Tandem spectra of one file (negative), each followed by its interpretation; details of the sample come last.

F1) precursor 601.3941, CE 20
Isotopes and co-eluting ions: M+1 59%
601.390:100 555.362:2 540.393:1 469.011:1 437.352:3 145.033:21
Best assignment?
Tentative composition C39H53O5-. A better scan would help confirm this. RT = 2.9 min

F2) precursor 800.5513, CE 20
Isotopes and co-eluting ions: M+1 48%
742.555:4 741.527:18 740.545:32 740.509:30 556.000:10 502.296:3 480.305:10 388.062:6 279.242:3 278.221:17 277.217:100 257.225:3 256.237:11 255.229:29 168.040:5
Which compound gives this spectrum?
The ion is C43H79NO10P-. A better scan would help confirm this. RT = 4.0 min

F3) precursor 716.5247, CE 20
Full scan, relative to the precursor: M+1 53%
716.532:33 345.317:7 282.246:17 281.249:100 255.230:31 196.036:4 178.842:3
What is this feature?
Tentatively the lipid PE 34:1 (C39H76NO8P, [M-H]-). RT = 4.5 min.
Peak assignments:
  281.249 = C18H33O2-
  282.246 = C17H32NO2-
  345.317 = C24H41O-
  716.532 = precursor

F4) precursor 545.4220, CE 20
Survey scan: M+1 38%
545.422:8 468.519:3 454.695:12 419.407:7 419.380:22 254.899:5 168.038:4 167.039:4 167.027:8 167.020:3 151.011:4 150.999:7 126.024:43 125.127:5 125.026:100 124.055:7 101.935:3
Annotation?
C34H57O5-; most likely C34H58O5 as [M-H]-. No structure assigned. A better scan would help confirm this. RT = 5.0 min.
Peak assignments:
  125.026 = C6H5O3-
  419.380 = C24H51O5-
  545.422 = precursor
Chance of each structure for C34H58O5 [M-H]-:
  2,5,7-trihydroxy-2-pentacosyl-3H-chromen-4-one, CCCCCCCCCCCCCCCCCCCCCCCCCC1(O)CC(=O)c2c(O)cc(O)cc2O1: 0.34
  other: 0.66

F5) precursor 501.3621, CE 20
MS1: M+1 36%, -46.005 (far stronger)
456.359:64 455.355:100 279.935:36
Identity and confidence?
Tentative composition C31H49O5-. RT = 2.4 min.
Peak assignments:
  455.355 = C30H47O3-

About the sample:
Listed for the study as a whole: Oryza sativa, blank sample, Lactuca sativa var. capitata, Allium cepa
MS platform: Waters Xevo G2 Q-Tof
Sample: organism: Diospyros kaki; tissue: pericarp
Project: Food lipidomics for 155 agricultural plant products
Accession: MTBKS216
